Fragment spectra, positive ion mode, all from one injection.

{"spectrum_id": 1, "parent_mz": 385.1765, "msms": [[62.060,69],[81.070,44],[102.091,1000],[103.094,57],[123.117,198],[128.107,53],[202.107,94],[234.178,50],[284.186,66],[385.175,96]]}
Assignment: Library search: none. Formula candidates: C16H30N2NaO5S+, score 0.14. Low-mass fragments fit 128.107 C7H14NO+, 123.117 C9H15+, 102.091 C5H12NO+, 62.060 C2H8NO+. The spectrum may be mixed. It comes off at 52 s. CE 30.

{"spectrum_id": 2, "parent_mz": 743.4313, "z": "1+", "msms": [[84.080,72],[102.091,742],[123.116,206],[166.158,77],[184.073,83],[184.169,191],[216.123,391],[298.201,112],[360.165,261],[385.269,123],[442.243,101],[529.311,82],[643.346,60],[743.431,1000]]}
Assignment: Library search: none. No formula scored well. Low-mass fragments fit 166.158 C11H20N+, 123.116 C9H15+, 102.091 C5H12NO+, 84.080 C5H10N+. It comes off at 52 s. CE 30.

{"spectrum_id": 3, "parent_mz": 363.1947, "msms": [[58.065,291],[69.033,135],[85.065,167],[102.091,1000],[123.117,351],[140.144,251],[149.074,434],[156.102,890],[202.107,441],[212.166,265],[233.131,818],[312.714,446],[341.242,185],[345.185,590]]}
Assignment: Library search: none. Formula candidates: C16H31N2O5S+, score 0.78. The first would be C16H30N2O5S as [M+H]+. Under C16H31N2O5S+: peaks explained: 233.131 C10H21N2O2S+, 202.107 C9H16NO4+, 156.102 C8H14NO2+, 149.074 C5H13N2OS+, 140.144 C9H18N+, 123.117 C9H15+, 102.091 C5H12NO+, 85.065 C5H9O+, 69.033 C4H5O+, 58.065 C3H8N+. The spectrum may be mixed. It comes off at 52 s. CE 30.

{"spectrum_id": 4, "parent_mz": 256.1906, "msms": [[69.070,301,"C5H9+"],[100.112,253,"C6H14N+"],[102.091,954,"C5H12NO+"],[114.072,259],[123.117,597,"C9H15+"],[124.075,217,"C7H10NO+"],[125.096,214,"C8H13O+"],[180.139,264],[180.175,375,"C12H22N+ loss of C2H4O3"],[193.140,208],[198.147,266],[238.183,494],[238.217,1000],[256.193,788,"C14H26NO3+ precursor"]]}
Assignment: Best ion formula, uncertain: C14H26NO3+. The spectrum may be mixed. It comes off at 52 s. CE 30.

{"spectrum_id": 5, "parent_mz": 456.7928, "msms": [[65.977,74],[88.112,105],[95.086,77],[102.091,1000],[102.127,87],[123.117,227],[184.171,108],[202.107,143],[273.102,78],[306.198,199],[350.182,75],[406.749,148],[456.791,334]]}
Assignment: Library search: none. No formula scored well. Low-mass fragments fit 123.117 C9H15+, 102.127 C6H16N+, 102.091 C5H12NO+, 95.086 C7H11+, 88.112 C5H14N+. The spectrum may be mixed. It comes off at 52 s. CE 30.

{"spectrum_id": 6, "parent_mz": 316.2478, "msms": [[62.060,54,"C2H8NO+"],[102.091,1000,"C5H12NO+"],[123.117,277,"C9H15+"],[159.065,93,"C7H11O4+"],[176.092,272,"C7H14NO4+"],[184.170,148,"C11H22NO+"],[216.123,887,"C10H18NO4+"]]}
Assignment: Best ion formula, uncertain: C17H34NO4+. The spectrum may be mixed. It comes off at 52 s. CE 30.

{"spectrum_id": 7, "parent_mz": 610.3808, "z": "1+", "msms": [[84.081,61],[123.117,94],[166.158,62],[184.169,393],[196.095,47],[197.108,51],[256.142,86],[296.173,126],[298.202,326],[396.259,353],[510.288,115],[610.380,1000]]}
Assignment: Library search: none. No formula scored well. Low-mass fragments fit 166.158 C11H20N+, 123.117 C9H15+, 84.081 C5H10N+. It comes off at 52 s. CE 30.

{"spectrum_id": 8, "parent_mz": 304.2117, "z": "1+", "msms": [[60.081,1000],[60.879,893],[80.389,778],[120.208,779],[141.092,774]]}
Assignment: The ion is C15H30NO5+. A better scan would help confirm this. Some main peaks are unassigned, so the spectrum may be mixed. The spectrum may be mixed. It comes off at 52 s. CE 30.

{"spectrum_id": 9, "parent_mz": 254.2113, "msms": [[81.070,146,"C6H9+"],[107.086,182,"C8H11+"],[111.081,185,"C7H11O+"],[121.101,322,"C9H13+"],[123.117,336,"C9H15+"],[153.128,180,"C10H17O+"],[181.125,175],[191.790,137],[194.154,667,"C12H20NO+ loss of C3H8O"],[196.170,170,"C12H22NO+ loss of C3H6O"],[236.169,189],[236.199,324],[254.212,1000,"C15H28NO2+ precursor"]]}
Assignment: Best ion formula, uncertain: C15H28NO2+. It comes off at 52 s. CE 30.

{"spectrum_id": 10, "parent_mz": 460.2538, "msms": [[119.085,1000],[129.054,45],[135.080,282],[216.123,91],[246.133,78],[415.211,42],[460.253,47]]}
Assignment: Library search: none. Formula candidates: C22H38NO9+, score 0.92. The first would be C22H34O9 as [M+NH4]+. Under C22H38NO9+: assigned ions: 246.133 C11H20NO5+, 216.123 C10H18NO4+, 135.080 C9H11O+, 129.054 C6H9O3+, 119.085 C9H11+. The spectrum may be mixed. It comes off at 53 s. CE 30.

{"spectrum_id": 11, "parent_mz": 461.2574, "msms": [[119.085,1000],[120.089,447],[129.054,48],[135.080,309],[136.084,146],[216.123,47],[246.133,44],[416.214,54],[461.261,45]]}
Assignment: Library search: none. No formula scored well. Low-mass fragments fit 135.080 C9H11O+, 119.085 C9H11+. The spectrum may be mixed. It comes off at 53 s. CE 30.

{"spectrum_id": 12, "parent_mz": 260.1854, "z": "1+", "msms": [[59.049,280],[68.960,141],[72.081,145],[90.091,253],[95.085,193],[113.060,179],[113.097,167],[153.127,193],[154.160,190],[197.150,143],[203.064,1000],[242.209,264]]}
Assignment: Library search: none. No formula scored well. Low-mass fragments fit 153.127 C10H17O+, 95.085 C7H11+, 90.091 C4H12NO+, 72.081 C4H10N+, 59.049 C3H7O+. The spectrum may be mixed. It comes off at 53 s. CE 30.

{"spectrum_id": 13, "parent_mz": 257.1745, "msms": [[95.085,303,"C7H11+"],[102.091,833],[109.101,555,"C8H13+"],[113.096,1000,"C7H13O+"],[121.101,300,"C9H13+"],[123.116,944,"C9H15+"],[143.107,280,"C8H15O2+"],[149.132,292,"C11H17+"],[153.128,298,"C10H17O+"],[163.149,272,"C12H19+ loss of C2H6O4"],[171.138,418,"C10H19O2+ loss of C4H6O2"],[193.139,292],[240.197,275],[255.262,269]]}
Assignment: Ion C14H25O4+, likely [M+H]+ of C14H24O4; structure open. The spectrum may be mixed. It comes off at 53 s. CE 30.

{"spectrum_id": 14, "parent_mz": 300.2531, "msms": [[62.060,206,"C2H8NO+"],[81.070,117,"C6H9+"],[102.091,1000,"C5H12NO+"],[115.039,63,"C5H7O3+"],[123.117,833,"C9H15+"],[124.120,61],[128.070,70,"C6H10NO2+"],[159.065,254],[193.138,772],[202.106,271],[216.123,833],[217.126,93],[234.178,82],[300.252,59,"C17H34NO3+ precursor"]]}
Assignment: Best ion formula, uncertain: C17H34NO3+. A better scan would help confirm this. The spectrum may be mixed. It comes off at 54 s. CE 30.

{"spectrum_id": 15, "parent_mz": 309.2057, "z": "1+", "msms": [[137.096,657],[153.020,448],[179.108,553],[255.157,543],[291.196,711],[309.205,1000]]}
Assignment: Best ion formula, uncertain: C18H29O4+. The spectrum may be mixed. It comes off at 54 s. CE 30.

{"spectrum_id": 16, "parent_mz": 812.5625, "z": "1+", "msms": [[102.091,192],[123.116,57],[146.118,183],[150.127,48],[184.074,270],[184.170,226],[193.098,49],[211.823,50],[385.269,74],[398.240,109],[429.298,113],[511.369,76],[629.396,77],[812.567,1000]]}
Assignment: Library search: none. No formula scored well. Low-mass fragments fit 123.116 C9H15+, 102.091 C5H12NO+. It comes off at 54 s. CE 30.

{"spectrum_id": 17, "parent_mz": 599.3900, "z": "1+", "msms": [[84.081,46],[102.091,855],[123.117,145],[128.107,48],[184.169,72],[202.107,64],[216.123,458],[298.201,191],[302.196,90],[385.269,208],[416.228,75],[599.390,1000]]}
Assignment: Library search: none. Formula candidates: C31H55N2O9+, score 0.81. Under C31H55N2O9+: peaks explained: 416.228 C20H34NO8+, 385.269 C20H37N2O5+, 302.196 C15H28NO5+, 298.201 C16H28NO4+, 216.123 C10H18NO4+, 202.107 C9H16NO4+, 184.169 C11H22NO+, 128.107 C7H14NO+, 123.117 C9H15+, 102.091 C5H12NO+, 84.081 C5H10N+. It comes off at 54 s. CE 30.

{"spectrum_id": 18, "parent_mz": 320.2582, "z": "1+", "msms": [[50.952,31],[111.080,30,"C7H11O+"],[119.085,378,"C9H11+"],[180.139,131,"C11H18NO+"],[220.169,199,"C14H22NO+"],[320.258,1000,"C20H34NO2+ precursor"]]}
Assignment: Ion C20H34NO2+, likely [M+H]+ of C20H33NO2; structure open. It comes off at 54 s. CE 30.

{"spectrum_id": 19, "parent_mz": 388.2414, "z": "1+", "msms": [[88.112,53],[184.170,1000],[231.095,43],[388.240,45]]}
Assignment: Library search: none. Formula candidates: C22H34N3OS+, score 0.65. The first would be C22H33N3OS as [M+H]+. Under C22H34N3OS+: assigned ions: 231.095 C13H15N2S+, 184.170 C11H22NO+, 88.112 C5H14N+. It comes off at 54 s. CE 30.

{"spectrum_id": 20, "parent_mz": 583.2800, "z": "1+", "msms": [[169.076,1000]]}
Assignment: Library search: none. Formula candidates: C35H39N2O6+, score 0.32. Low-mass fragments fit 169.076 C11H9N2+. It comes off at 55 s. CE 30.

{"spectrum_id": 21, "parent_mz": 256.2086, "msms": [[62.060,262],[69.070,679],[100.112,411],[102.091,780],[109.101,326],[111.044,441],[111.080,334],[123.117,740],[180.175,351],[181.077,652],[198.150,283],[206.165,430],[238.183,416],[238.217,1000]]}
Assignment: Best ion formula, uncertain: C15H28NO2+. The selected precursor is its M+2 isotope peak. The spectrum may be mixed. It comes off at 55 s. CE 30.

{"spectrum_id": 22, "parent_mz": 362.2171, "msms": [[69.033,1000,"C4H5O+"],[99.044,84,"C5H7O2+"],[102.091,232],[113.095,90,"C7H13O+"],[123.117,92,"C9H15+"],[155.070,644,"C8H11O3+"],[212.164,83,"C12H22NO2+"],[241.106,77],[312.715,160],[341.241,113]]}
Assignment: Best ion formula, uncertain: C17H32NO7+. The spectrum may be mixed. It comes off at 55 s. CE 30.

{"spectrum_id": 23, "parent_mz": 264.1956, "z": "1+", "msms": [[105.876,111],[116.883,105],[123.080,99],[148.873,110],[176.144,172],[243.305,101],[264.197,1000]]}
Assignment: The ion is C16H26NO2+. A better scan would help confirm this. It comes off at 55 s. CE 30.

{"spectrum_id": 24, "parent_mz": 286.2374, "z": "1+", "msms": [[63.042,544],[99.080,526,"C6H11O+"],[111.080,547,"C7H11O+"],[268.226,627,"C16H30NO2+ loss of H2O"],[286.237,1000,"C16H32NO3+ precursor"]]}
Assignment: Best ion formula, uncertain: C16H32NO3+. The spectrum may be mixed. It comes off at 55 s. CE 30.

{"spectrum_id": 25, "parent_mz": 297.2058, "msms": [[51.071,192],[99.080,191,"C6H11O+"],[109.101,203,"C8H13+"],[111.080,248,"C7H11O+"],[121.101,194,"C9H13+"],[123.080,278,"C8H11O+"],[123.116,208,"C9H15+"],[133.065,345,"C9H9O+"],[133.101,180,"C10H13+"],[279.194,253,"C17H27O3+ loss of H2O"],[297.204,1000,"C17H29O4+ precursor"]]}
Assignment: Best ion formula, uncertain: C17H29O4+. The spectrum may be mixed. It comes off at 55 s. CE 30.
Ranked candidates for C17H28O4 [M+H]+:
  10-Deoxymethynolide, CCC1OC(=O)C(C)C(O)C(C)CC(C)C(=O)C=CC1C (39%)
  COC1OC2(OC)CC3(O)CCCC(C)C3(C)CC2=C1C (4%)
  COC1OCC2=C1CC(C)(OC)C1CC(C)(C)CC1C2O (4%)
  C=CC(C)(O)CC=CC(C)(O)CCC(OC(C)=O)C(=C)C (3%)
  other (50%)

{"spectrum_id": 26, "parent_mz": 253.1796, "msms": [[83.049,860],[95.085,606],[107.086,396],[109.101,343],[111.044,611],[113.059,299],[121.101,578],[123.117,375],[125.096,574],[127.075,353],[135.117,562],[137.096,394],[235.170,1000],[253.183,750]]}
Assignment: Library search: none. No formula scored well. Low-mass fragments fit 137.096 C9H13O+, 135.117 C10H15+, 127.075 C7H11O2+, 125.096 C8H13O+, 121.101 C9H13+, 113.059 C6H9O2+, 111.044 C6H7O2+, 109.101 C8H13+, 107.086 C8H11+, 95.085 C7H11+, 83.049 C5H7O+. It comes off at 56 s. CE 30.

{"spectrum_id": 27, "parent_mz": 362.1807, "msms": [[69.033,1000,"C4H5O+"],[71.049,93,"C4H7O+"],[83.990,121],[99.044,118,"C5H7O2+"],[101.059,132,"C5H9O2+"],[102.092,194],[113.060,146,"C6H9O2+"],[123.117,138,"C9H15+"],[155.070,591,"C8H11O3+"],[164.813,93],[173.081,119,"C8H13O4+"],[202.108,99,"C9H16NO4+"]]}
Assignment: Best ion formula, uncertain: C16H28NO8+. The spectrum may be mixed. It comes off at 56 s. CE 30.
Ranked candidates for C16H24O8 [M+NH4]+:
  CC1CC(=O)OC(C)CC(=O)OC(C)CC(=O)OC(C)CC(=O)O1 (36%)
  CCC1OC(=O)C(CC)OC(=O)C(CC)OC(=O)C(CC)OC1=O (5%)
  C=C(C)C(=O)OCCC(=O)OC(C1COC(C)O1)C1COC(C)O1 (4%)
  other (55%)

{"spectrum_id": 28, "parent_mz": 274.2375, "msms": [[102.091,856,"C5H12NO+"],[104.107,266,"C5H14NO+"],[111.045,250],[113.096,480,"C7H13O+"],[128.071,718,"C6H10NO2+"],[149.131,259,"C11H17+"],[168.175,326,"C11H22N+"],[173.129,1000],[180.138,224],[193.122,404],[211.133,349],[239.131,403],[239.200,515,"C15H27O2+ loss of H2O + NH3"],[274.237,692,"C15H32NO3+ precursor"]]}
Assignment: Best ion formula, uncertain: C15H32NO3+. A better scan would help confirm this. The spectrum may be mixed. It comes off at 57 s. CE 30.

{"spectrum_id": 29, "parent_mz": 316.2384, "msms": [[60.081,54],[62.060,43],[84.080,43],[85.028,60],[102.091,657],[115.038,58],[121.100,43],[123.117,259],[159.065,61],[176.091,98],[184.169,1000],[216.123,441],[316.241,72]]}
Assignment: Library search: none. No formula scored well. Low-mass fragments fit 123.117 C9H15+, 102.091 C5H12NO+, 85.028 C4H5O2+, 60.081 C3H10N+. The spectrum may be mixed. It comes off at 57 s. CE 30.

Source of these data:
Organism: Caenorhabditis elegans
Instrument: Thermo Orbitrap ID-X Tribrid
Medium: NGM plates with OP50, 51 mM NaCl
Material: whole worms (day 1 adults)
Genotype: wild type
Time: day 1 adult
Method: positive mode lipidomics, C18
Sample: sample source: C.Elegans tissue
Dataset: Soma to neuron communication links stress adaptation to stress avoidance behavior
